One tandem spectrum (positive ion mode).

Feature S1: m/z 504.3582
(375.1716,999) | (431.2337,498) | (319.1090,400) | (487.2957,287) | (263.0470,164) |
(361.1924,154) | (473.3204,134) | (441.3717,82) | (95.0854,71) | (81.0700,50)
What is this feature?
Tentative composition C30H51NO3P+. This ion alone may not settle the call. Some main peaks are unassigned, so the spectrum may be mixed. tR 7.4 min.

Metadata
Source: Homo sapiens
MS platform: Q Exactive
This injection: extract: methanol-water (1:1); material: tooth powder; method: C18 reverse phase, ESI positive, Q Exactive; clinical group: no disease reported
Title: phase2 1000 teeth
